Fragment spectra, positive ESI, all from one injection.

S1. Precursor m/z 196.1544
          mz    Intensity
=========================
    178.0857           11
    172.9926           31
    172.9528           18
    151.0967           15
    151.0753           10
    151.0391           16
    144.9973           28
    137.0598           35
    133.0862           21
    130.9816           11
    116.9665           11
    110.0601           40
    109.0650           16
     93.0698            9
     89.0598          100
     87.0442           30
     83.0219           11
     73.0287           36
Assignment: Ion formula probably C8H22NO4+. It comes off at 26 s.

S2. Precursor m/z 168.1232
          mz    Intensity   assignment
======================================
    152.0999            4
    151.0966           45   C6H15O4+
    144.9975           24
    143.9963            4
    141.0546           12
    133.0859           10   C6H13O3+
    130.9819           10
    123.0804            4
    120.9808            5
    111.0440            3
    109.0648            3
    109.0285            7
    107.0704            6   C4H11O3+
    105.0335           12
    102.9703           13
     90.0631            5
     89.0598          100    C4H9O2+
     84.9598           63
Assignment: Tentatively Triethylene glycol, OCCOCCOCCO (C6H14O4, [M+NH4]+). (p = 0.69). It comes off at 26 s.
Structure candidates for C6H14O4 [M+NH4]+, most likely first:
- Triethylene glycol, OCCOCCOCCO (0.69)
- other (0.31)

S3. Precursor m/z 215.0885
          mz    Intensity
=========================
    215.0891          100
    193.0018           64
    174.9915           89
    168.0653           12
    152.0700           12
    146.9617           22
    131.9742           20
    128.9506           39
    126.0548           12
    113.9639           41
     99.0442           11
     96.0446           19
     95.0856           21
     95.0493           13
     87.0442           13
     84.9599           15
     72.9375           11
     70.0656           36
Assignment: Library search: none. Formula: undetermined. Low-mass fragments fit 87.0442 C4H7O2+. It comes off at 26 s.

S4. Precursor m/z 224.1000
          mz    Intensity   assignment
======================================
    224.1007          100  precursor
    200.9724           12
    177.9567            6
    165.0530           84 C7H10NaO3+
    164.0685            7 C7H11NNaO2+
    155.9750           10
    138.0914            5   C8H12NO+
    137.0459            6
    133.0858            5   C6H13O3+
    121.0648           12
    113.9638            6
     93.0699           17      C7H9+
     89.0599           13    C4H9O2+
     79.0544            7      C6H7+
     74.0967            5    C4H12N+
     73.0287           26    C3H5O2+
     60.0813            5    C3H10N+
     58.0656            6     C3H8N+
Assignment: Ion formula probably C8H15N3NaO3+. (p = 0.59). It comes off at 27 s.

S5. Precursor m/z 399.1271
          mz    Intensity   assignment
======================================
    399.1267          100  precursor
    364.6945            6
    237.0719            8 C10H14NaO5+
    175.7923            5
    147.0654            8   C6H11O4+
    140.0681           44
    133.0861           17   C6H13O3+
    129.0542            9    C6H9O3+
    111.0440           10    C6H7O2+
    101.0598            7    C5H9O2+
     89.0598           32    C4H9O2+
     85.1013            5     C6H13+
     73.0287           38    C3H5O2+
     71.0860           20     C5H11+
     57.0705            6      C4H9+
Assignment: Ion formula probably C16H24NaO10+. (p = 0.51). It comes off at 27 s.

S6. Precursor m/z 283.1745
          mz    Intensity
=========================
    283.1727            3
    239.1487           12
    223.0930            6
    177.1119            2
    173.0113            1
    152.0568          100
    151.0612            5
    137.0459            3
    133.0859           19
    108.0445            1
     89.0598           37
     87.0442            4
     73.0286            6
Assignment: Likely Hexaethylene glycol, OCCOCCOCCOCCOCCOCCO (C12H26O7, [M+H]+). Some main peaks are unassigned, so the spectrum may be mixed. It comes off at 28 s.

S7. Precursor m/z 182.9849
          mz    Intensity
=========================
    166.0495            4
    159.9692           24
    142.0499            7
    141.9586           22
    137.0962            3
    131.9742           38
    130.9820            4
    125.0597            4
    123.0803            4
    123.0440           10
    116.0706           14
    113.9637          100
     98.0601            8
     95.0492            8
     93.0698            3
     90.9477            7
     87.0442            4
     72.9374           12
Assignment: Likely inorganic or metal-containing ion. (p = 0.80). It comes off at 28 s.

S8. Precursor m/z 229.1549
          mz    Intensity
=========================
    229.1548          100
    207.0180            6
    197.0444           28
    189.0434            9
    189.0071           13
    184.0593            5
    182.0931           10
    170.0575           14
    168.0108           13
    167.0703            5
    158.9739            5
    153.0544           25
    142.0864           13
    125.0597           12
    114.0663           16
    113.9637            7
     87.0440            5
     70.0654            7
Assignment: Ion formula probably C11H21N2O3+. This scan alone may not settle the call. It comes off at 29 s.

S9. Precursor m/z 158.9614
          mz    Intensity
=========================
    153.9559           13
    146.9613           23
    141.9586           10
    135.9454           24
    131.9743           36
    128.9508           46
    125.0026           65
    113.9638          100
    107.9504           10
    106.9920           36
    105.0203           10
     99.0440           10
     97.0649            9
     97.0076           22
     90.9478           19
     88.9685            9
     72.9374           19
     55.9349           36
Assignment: Likely inorganic or metal-containing ion. (p = 0.80). It comes off at 29 s.

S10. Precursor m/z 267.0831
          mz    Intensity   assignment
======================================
    267.0827          100  precursor
    250.0712            4
    239.1483            5
    207.0756            5
    197.0291            4
    195.1233            4
    177.0545           19   C10H9O3+
    163.0757            4  C10H11O2+
    153.0543            5    C8H9O3+
    136.0619           36
    133.0857           22   C6H13O3+
    129.0516            4 C4H10NaO3+
    105.0333            4     C7H5O+
     99.0439           11    C5H7O2+
     89.0598           51    C4H9O2+
     87.0442            5    C4H7O2+
     73.0287           50    C3H5O2+
     69.0339            4     C4H5O+
Assignment: Ion formula probably C11H16NaO6+. This scan alone may not settle the call. (p = 0.74). It comes off at 29 s.

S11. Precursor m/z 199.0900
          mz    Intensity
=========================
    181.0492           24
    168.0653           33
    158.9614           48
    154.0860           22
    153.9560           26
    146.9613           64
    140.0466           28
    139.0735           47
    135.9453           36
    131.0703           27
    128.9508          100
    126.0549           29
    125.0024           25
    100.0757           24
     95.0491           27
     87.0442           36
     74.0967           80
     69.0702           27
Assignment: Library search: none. Formula: undetermined. Low-mass fragments fit 74.0967 C4H12N+, 69.0702 C5H9+. It comes off at 30 s.

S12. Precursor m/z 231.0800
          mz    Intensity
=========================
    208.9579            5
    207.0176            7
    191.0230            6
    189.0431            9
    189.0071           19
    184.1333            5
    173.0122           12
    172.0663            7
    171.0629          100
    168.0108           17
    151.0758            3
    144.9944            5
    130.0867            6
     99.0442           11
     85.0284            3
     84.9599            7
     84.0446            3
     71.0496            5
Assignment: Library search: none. Formula: undetermined. Low-mass fragments fit 130.0867 C6H12NO2+, 71.0496 C4H7O+. It comes off at 30 s.

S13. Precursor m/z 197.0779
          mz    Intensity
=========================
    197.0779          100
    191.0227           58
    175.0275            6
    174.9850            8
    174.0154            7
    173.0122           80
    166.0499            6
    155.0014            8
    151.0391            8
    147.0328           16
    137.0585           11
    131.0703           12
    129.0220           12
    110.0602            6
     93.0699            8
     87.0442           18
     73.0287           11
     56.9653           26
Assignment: Ion formula probably C8H14NaO4+. This scan alone may not settle the call. Some main peaks are unassigned, so the spectrum may be mixed. It comes off at 30 s.

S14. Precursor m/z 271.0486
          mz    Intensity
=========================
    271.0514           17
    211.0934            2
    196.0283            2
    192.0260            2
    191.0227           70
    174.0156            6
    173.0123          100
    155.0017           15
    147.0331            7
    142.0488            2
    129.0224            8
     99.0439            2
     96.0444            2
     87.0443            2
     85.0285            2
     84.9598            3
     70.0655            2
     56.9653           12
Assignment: Likely metal adduct ion. (p = 0.67). It comes off at 30 s.

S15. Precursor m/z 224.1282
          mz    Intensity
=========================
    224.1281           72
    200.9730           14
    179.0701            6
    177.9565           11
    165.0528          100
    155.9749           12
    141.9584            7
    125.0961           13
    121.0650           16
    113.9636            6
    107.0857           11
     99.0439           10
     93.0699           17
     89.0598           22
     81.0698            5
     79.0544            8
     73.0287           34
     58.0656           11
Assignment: The ion is C12H18NO3+. It comes off at 31 s.

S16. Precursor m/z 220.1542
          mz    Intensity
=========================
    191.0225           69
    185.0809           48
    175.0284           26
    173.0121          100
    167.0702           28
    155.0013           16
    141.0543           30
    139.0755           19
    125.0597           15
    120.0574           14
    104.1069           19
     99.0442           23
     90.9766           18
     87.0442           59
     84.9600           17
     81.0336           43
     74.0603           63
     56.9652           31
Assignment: The ion is C10H22NO4+. This scan alone may not settle the call. Some main peaks are unassigned, so the spectrum may be mixed. It comes off at 31 s.

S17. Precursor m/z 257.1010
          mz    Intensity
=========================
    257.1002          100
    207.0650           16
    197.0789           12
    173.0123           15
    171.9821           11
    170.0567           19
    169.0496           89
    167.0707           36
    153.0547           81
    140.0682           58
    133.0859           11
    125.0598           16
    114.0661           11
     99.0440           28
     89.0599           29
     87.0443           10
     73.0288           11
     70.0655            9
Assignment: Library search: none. Formula: undetermined. Neutral losses: C2H4O2 to 197.0789, C5H8O4 to 125.0598. Low-mass fragments fit 89.0599 C4H9O2+, 87.0443 C4H7O2+, 73.0288 C3H5O2+, 70.0655 C4H8N+. It comes off at 31 s.

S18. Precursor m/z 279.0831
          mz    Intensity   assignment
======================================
    279.0824           90  precursor
    260.1483           46
    219.0750            8
    214.1437           24
    204.0432           10
    149.0235          100    C8H5O3+
    140.0686           18
    132.1023            7
    131.0704           11   C6H11O3+
    123.0441           11    C7H7O2+
    103.0388           33    C4H7O3+
    102.0549            9
    101.0597            8    C5H9O2+
     99.0442           20    C5H7O2+
     88.0395            7
     85.0285           10    C4H5O2+
     69.0701            9      C5H9+
     57.0704           23      C4H9+
Assignment: Ion formula probably C12H16NaO6+. This scan alone may not settle the call. (p = 0.84). It comes off at 31 s.

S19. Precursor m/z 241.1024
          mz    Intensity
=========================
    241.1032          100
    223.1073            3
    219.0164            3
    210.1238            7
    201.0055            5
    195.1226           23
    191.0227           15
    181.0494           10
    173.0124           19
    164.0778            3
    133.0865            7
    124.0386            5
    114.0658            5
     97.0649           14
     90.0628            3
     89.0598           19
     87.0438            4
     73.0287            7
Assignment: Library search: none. Formula: undetermined. Low-mass fragments fit 114.0658 C4H8N3O+, 89.0598 C4H9O2+, 87.0438 C4H7O2+, 73.0287 C3H5O2+. It comes off at 32 s.

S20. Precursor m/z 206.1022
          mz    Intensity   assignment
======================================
    189.0757           17   C8H13O5+
    189.0438           14
    188.1289           17
    171.0652           86   C8H11O4+
    166.0862           15
    163.9404           14
    153.0551           19    C8H9O3+
    143.0704           15   C7H11O3+
    137.0458          100
    132.0656           14
    128.1069           25
    125.0599           64    C7H9O2+
    120.0808           43
    105.0336           20     C7H5O+
     99.0441           19    C5H7O2+
     81.0700           31      C6H9+
     73.0287           17    C3H5O2+
     71.0495           40     C4H7O+
Assignment: The ion is C8H16NO5+. (p = 1.00). It comes off at 33 s.

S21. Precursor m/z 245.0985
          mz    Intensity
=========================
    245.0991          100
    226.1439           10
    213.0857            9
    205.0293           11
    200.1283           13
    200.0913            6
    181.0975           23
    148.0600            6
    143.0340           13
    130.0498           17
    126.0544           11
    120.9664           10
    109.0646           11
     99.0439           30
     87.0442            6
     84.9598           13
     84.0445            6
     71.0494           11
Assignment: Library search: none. Formula: undetermined. Low-mass fragments fit 87.0442 C4H7O2+, 71.0494 C4H7O+. It comes off at 33 s.

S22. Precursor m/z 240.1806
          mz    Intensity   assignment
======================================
    240.1800            1  precursor
    196.1262           10
    195.1227          100   C8H19O5+
    181.0494            1
    177.1122            7   C8H17O4+
    163.0753            5
    151.0965            5 C6H15O4+ from *OCCOCCOCCO
    134.0893            2
    133.0859           33
    107.0703            5 C4H11O3+ from *OCCOCCO
    105.0335            5
     90.0631            3
     89.0598           61    C4H9O2+
     87.0442            1
     73.0287            1
     59.0496            2
Assignment: Likely 3,6,9,12-Tetraoxatetradecan-1-ol, CCOCCOCCOCCOCCO (C10H22O5, [M+NH4]+). (p = 0.73). It comes off at 34 s.
Structure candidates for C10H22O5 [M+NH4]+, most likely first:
- 3,6,9,12-Tetraoxatetradecan-1-ol, CCOCCOCCOCCOCCO (0.73)
- other (0.27)

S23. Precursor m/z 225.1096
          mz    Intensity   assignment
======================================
    225.1099          100  precursor
    200.9721           14
    195.1221           15
    191.0913           19
    184.9698           11
    178.0865            9
    165.0532           50 C7H10NaO3+
    163.0967           13   C7H15O4+
    155.9747           16
    141.9587           10
    126.0550           13
    121.0650           18     C8H9O+
    113.9636           10
    108.0444           23
    103.0390           28    C4H7O3+
     93.0700           21      C7H9+
     89.0598           17    C4H9O2+
     87.0441           16    C4H7O2+
Assignment: Likely formula C10H18O4 ([M+Na]+, ion C10H18NaO4+). (p = 0.78). It comes off at 34 s.

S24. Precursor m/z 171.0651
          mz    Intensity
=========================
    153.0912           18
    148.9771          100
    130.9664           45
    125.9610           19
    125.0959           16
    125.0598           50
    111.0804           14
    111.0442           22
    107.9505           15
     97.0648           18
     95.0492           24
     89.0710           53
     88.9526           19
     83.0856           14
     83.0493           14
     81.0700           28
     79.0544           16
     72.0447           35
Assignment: Likely formula C8H10O4 ([M+H]+, ion C8H11O4+). It comes off at 34 s.

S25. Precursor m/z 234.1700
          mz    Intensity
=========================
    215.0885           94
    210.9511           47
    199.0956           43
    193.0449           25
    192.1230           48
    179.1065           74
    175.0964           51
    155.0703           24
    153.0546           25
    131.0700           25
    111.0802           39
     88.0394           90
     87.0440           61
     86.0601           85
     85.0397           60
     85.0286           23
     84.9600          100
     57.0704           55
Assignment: Ion formula probably C11H24NO4+. This scan alone may not settle the call. It comes off at 35 s.

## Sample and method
Species: Homo sapiens
MS platform: Q Exactive
Extract: ethanol-water (9:1)
Method: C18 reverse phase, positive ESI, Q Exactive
Time: day 7
Material: oral cavity swab
Tags: SEED, untargeted metabolomics, fecal
Accession: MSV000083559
